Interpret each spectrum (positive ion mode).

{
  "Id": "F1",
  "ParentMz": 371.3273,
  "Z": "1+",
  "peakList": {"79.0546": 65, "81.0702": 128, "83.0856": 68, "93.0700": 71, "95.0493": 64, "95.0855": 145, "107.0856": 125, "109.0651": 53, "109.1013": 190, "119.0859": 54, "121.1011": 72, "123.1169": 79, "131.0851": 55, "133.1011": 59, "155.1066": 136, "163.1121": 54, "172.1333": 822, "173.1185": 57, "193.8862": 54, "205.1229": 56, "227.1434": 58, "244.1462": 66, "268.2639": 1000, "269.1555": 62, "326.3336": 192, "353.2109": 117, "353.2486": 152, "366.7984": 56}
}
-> Ion formula probably C21H43N2O3+. Observed at 10.4 min.
Assigned peaks: 79.0546 C6H7+; 81.0702 C6H9+; 83.0856 C6H11+; 93.0700 C7H9+; 95.0493 C6H7O+; 95.0855 C7H11+; 107.0856 C8H11+; 109.0651 C7H9O+; 109.1013 C8H13+; 119.0859 C9H11+; 121.1011 C9H13+; 123.1169 C9H15+; 131.0851 C10H11+; 133.1011 C10H13+; 155.1066 C9H15O2+; 163.1121 C11H15O+; 172.1333 C9H18NO2+ (C12H25NO lost); 268.2639 C17H34NO+ (C4H9NO2 lost)

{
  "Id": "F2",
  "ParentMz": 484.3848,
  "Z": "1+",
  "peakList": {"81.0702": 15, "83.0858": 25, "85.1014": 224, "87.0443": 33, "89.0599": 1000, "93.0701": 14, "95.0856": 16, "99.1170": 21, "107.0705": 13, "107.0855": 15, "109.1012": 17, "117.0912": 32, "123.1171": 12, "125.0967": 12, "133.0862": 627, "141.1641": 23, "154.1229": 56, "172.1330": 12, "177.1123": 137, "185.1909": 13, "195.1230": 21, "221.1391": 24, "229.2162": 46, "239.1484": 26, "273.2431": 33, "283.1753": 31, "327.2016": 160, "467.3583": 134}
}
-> [M+NH4]+ of C24H50O8; a weak lead is CCCCCCCCCCOCCOCCOCCOCCOCCOCCOCCO or something close to it. Likely class: Organooxygen compounds. Observed at 10.4 min.
Assigned peaks: 85.1014 C6H13+; 89.0599 C4H9O2+; 133.0862 C6H13O3+; 154.1229 C9H16NO+; 177.1123 C8H17O4+; 229.2162 C14H29O2+; 327.2016 C14H31O8+ (C10H23N lost); 467.3583 C24H51O8+ (NH3 lost)
Ranked candidates for C24H50O8 [M+NH4]+: CCCCCCCCCCOCCOCCOCCOCCOCCOCCOCCO 0.65; other 0.35

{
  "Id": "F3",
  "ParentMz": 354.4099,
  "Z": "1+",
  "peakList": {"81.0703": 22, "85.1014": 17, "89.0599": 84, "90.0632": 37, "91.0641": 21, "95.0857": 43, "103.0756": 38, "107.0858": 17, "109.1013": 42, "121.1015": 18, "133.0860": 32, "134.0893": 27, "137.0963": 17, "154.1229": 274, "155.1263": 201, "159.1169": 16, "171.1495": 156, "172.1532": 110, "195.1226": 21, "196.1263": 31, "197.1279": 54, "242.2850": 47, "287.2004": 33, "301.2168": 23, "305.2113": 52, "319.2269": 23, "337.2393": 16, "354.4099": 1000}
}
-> Fragments with one fitting formula: 154.1229 C9H16NO+, 137.0963 C9H13O+, 133.0860 C6H13O3+, 121.1015 C9H13+, 109.1013 C8H13+, 107.0858 C8H11+, 103.0756 C5H11O2+, 95.0857 C7H11+, 89.0599 C4H9O2+, 85.1014 C6H13+, 81.0703 C6H9+. No formula scored well. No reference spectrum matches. Observed at 10.4 min.

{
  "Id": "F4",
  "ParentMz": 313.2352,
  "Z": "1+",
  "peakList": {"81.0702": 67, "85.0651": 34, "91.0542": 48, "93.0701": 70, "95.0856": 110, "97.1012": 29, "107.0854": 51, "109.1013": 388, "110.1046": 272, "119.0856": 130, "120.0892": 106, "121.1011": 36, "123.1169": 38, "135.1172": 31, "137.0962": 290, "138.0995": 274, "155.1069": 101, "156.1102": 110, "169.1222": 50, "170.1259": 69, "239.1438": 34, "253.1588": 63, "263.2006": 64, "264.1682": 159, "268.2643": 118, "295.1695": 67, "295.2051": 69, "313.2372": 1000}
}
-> Fragments with one fitting formula: 109.1013 C8H13+, 107.0854 C8H11+, 97.1012 C7H13+, 95.0856 C7H11+, 93.0701 C7H9+, 91.0542 C7H7+, 85.0651 C5H9O+, 81.0702 C6H9+. No formula scored well. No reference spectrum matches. Observed at 10.5 min.

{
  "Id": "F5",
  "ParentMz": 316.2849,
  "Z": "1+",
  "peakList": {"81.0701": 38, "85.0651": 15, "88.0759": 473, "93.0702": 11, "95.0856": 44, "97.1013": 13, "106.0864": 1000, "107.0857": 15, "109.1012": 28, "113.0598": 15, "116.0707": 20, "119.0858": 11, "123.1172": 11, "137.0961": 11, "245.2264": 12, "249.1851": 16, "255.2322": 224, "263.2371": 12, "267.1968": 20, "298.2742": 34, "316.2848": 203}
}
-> [M+H]+ of C18H37NO3; a weak lead is N,N-bis(2-hydroxyethyl)tetradecanamide, CCCCCCCCCCCCCC(=O)N(CCO)CCO or something close to it. Likely class: Fatty Acyls. Observed at 10.4 min.
Assigned peaks: 88.0759 C4H10NO+; 95.0856 C7H11+; 106.0864 C4H12NO2+; 255.2322 C16H31O2+ (C2H7NO lost); 316.2848 C18H38NO3+ (precursor)
Ranked candidates for C18H37NO3 [M+H]+: N,N-bis(2-hydroxyethyl)tetradecanamide, CCCCCCCCCCCCCC(=O)N(CCO)CCO 0.54; other 0.46

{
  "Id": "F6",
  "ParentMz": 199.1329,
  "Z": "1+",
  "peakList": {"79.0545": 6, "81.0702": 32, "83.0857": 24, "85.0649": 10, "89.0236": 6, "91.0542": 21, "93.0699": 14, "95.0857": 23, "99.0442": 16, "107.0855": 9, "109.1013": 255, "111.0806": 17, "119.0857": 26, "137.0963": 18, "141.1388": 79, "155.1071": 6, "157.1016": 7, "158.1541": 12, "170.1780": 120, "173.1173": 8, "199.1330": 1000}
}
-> Ion formula probably C11H19O3+. Observed at 10.4 min.
Assigned peaks: 81.0702 C6H9+ (C5H10O3 lost); 83.0857 C6H11+ (C5H8O3 lost); 91.0542 C7H7+ (C4H12O3 lost); 93.0699 C7H9+ (C4H10O3 lost); 95.0857 C7H11+ (C4H8O3 lost); 99.0442 C5H7O2+ (C6H12O lost); 109.1013 C8H13+ (C3H6O3 lost); 111.0806 C7H11O+ (C4H8O2 lost); 119.0857 C9H11+ (C2H8O3 lost); 137.0963 C9H13O+ (C2H6O2 lost); 199.1330 C11H19O3+ (precursor)

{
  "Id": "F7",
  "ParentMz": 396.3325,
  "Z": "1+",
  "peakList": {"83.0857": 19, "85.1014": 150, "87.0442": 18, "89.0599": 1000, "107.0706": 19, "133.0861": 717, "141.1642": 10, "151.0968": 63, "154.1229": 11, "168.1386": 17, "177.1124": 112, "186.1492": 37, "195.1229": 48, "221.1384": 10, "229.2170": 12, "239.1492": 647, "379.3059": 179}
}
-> [M+NH4]+ of C20H42O6; a weak lead is 2-[2-[2-[2-(2-decoxyethoxy)ethoxy]ethoxy]ethoxy]ethanol, CCCCCCCCCCOCCOCCOCCOCCOCCO or something close to it. Likely class: Organooxygen compounds. Observed at 10.4 min.
Assigned peaks: 85.1014 C6H13+; 89.0599 C4H9O2+; 133.0861 C6H13O3+; 151.0968 C6H15O4+; 177.1124 C8H17O4+; 195.1229 C8H19O5+; 239.1492 C10H23O6+ (C10H23N lost); 379.3059 C20H43O6+ (NH3 lost)
Ranked candidates for C20H42O6 [M+NH4]+: 2-[2-[2-[2-(2-decoxyethoxy)ethoxy]ethoxy]ethoxy]ethanol, CCCCCCCCCCOCCOCCOCCOCCOCCO 0.50; CCCCC(C)CCCCOCCOCCOCCOCCOCCO 0.06; CCCCCCC(C)CCOCCOCCOCCOCCOCCO 0.05; CC(C)CCCCCCCOCCOCCOCCOCCOCCO 0.04; CCCCCC(C)CCCOCCOCCOCCOCCOCCO 0.04; other 0.31

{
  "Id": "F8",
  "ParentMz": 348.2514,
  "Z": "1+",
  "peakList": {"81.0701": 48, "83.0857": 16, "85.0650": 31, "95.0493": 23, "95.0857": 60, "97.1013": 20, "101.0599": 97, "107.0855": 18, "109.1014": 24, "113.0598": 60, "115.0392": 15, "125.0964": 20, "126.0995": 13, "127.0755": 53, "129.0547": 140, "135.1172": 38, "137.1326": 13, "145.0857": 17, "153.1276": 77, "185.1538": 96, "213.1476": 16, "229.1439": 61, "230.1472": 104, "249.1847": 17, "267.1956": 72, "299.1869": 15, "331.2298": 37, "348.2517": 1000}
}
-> Ion formula probably C19H35NNaO3+. Another ion of the same compound would help confirm this. Observed at 10.4 min.
Assigned peaks: 81.0701 C6H9+; 83.0857 C6H11+; 85.0650 C5H9O+; 95.0493 C6H7O+; 95.0857 C7H11+; 97.1013 C7H13+; 101.0599 C5H9O2+; 107.0855 C8H11+; 109.1014 C8H13+; 113.0598 C6H9O2+; 115.0392 C5H7O3+; 125.0964 C8H13O+; 127.0755 C7H11O2+; 129.0547 C6H9O3+; 135.1172 C10H15+; 137.1326 C10H17+; 145.0857 C7H13O3+; 153.1276 C10H17O+ (C9H18NNaO2 lost); 185.1538 C11H21O2+ (C8H14NNaO lost); 249.1847 C16H25O2+ (C3H10NNaO lost); 267.1956 C16H27O3+ (C3H8NNa lost); 348.2517 C19H35NNaO3+ (precursor)

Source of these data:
Source given for the study: environmental samples
MS platform: Q Exactive
Run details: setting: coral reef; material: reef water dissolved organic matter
Data set: Moorea2021 Diel PearlJam Recharge
